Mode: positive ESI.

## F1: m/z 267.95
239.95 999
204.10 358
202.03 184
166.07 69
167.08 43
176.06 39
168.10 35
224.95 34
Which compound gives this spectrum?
Likely inorganic or metal-containing ion. A better scan would help confirm this. It comes off at 3384 s. Collision energy 35.

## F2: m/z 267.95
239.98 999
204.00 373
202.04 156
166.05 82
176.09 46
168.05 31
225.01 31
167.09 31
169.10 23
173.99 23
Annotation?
Likely inorganic or metal-containing ion. A better scan would help confirm this. It comes off at 3355 s. Collision energy 35.

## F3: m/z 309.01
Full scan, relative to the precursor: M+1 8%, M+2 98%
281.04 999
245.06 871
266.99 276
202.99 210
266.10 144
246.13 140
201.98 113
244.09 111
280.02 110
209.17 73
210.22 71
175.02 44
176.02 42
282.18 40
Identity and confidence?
Likely siloxane background ion. A better scan would help confirm this. It comes off at 3411 s. Collision energy 35.

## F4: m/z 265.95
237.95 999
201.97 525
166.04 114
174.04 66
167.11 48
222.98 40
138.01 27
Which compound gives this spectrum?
Likely inorganic or metal-containing ion. A better scan would help confirm this. It comes off at 3330 s. Collision energy 35.

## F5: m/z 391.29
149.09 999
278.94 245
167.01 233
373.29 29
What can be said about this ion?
Likely siloxane background ion. A better scan would help confirm this. It comes off at 3006 s. Collision energy 35.

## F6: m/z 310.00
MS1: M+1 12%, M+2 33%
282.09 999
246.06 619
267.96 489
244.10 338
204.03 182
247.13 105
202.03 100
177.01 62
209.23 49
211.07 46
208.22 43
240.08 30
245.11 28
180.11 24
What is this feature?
Likely inorganic or metal-containing ion. A better scan would help confirm this. It comes off at 3313 s. Collision energy 35.

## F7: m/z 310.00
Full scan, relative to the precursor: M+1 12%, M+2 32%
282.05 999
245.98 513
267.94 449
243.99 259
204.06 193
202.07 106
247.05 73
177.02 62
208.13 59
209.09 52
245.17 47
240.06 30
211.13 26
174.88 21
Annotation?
Likely inorganic or metal-containing ion. A better scan would help confirm this. It comes off at 3337 s. Collision energy 35.

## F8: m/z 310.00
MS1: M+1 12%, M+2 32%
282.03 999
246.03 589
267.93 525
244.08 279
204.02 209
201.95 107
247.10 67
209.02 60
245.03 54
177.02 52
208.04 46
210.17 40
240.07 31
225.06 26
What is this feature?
Likely inorganic or metal-containing ion. A better scan would help confirm this. It comes off at 3415 s. Collision energy 35.

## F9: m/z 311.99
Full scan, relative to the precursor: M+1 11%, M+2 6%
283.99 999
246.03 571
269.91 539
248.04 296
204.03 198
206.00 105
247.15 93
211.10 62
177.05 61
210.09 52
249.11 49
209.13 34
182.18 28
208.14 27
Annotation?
Likely inorganic or metal-containing ion. A better scan would help confirm this. It comes off at 3318 s. Collision energy 35.

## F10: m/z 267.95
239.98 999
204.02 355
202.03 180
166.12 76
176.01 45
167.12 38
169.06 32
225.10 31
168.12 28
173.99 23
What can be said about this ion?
Likely inorganic or metal-containing ion. A better scan would help confirm this. It comes off at 3413 s. Collision energy 35.

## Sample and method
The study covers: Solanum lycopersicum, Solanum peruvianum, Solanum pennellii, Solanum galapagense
MS platform: LTQ-FT (Thermo Fisher Scientific)
Sample metadata: tissue: fruit; cultivar: LA0372; organism: Solanum peruvianum
Title: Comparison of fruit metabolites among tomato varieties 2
